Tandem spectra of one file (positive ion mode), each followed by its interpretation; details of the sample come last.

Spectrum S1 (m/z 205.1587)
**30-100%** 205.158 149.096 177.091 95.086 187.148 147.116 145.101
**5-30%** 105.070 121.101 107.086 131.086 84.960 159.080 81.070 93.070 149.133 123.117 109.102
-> Low-mass fragments fit 149.133 C11H17+, 149.096 C10H13O+, 131.086 C10H11+, 123.117 C9H15+, 121.101 C9H13+, 109.102 C8H13+, 107.086 C8H11+, 105.070 C8H9+, 95.086 C7H11+, 93.070 C7H9+, 81.070 C6H9+. Elutes at 3.9 min.

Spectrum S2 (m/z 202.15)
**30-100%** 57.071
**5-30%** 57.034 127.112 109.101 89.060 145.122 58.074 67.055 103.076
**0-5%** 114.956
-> No annotation. Elutes at 3.8 min.

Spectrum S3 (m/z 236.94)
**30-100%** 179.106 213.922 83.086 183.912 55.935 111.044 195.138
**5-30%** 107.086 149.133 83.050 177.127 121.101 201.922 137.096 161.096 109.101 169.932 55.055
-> Not annotated. Elutes at 3.9 min.

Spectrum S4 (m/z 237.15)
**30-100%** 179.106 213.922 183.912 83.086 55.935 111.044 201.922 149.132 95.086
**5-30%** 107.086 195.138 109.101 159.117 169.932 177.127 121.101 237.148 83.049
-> Low-mass fragments fit 159.117 C12H15+, 149.132 C11H17+, 121.101 C9H13+, 111.044 C6H7O2+, 109.101 C8H13+, 107.086 C8H11+, 95.086 C7H11+, 83.086 C6H11+, 83.049 C5H7O+. Elutes at 3.9 min.

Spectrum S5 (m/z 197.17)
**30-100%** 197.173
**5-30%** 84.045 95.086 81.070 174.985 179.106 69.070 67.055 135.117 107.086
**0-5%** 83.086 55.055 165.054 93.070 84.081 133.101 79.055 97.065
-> No confident match or formula. Elutes at 3.9 min.

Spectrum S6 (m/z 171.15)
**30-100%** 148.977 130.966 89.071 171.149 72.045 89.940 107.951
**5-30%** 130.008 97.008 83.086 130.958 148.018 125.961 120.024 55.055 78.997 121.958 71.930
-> Low-mass fragments fit 89.071 C3H9N2O+, 83.086 C6H11+, 72.045 C3H6NO+, 55.055 C4H7+. Elutes at 3.8 min.

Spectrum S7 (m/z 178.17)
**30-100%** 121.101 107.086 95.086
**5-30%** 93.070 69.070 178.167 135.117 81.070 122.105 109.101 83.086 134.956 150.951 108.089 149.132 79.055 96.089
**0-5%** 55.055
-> Low-mass fragments fit 149.132 C11H17+, 135.117 C10H15+, 121.101 C9H13+, 109.101 C8H13+, 107.086 C8H11+. Elutes at 3.8 min.

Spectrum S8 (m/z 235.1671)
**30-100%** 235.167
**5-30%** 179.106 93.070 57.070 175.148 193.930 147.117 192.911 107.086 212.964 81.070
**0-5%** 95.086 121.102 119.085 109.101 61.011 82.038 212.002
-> Low-mass fragments fit 147.117 C11H15+, 109.101 C8H13+, 95.086 C7H11+, 81.070 C6H9+, 57.070 C4H9+. Elutes at 3.8 min.

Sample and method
Species: Euphorbiaceae
Instrument: Q-Exactive Plus
Preparation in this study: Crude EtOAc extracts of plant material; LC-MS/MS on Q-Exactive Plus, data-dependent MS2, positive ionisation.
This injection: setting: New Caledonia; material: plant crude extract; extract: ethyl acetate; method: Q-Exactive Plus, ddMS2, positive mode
Study: New Caledonian Euphorbiaceae part2
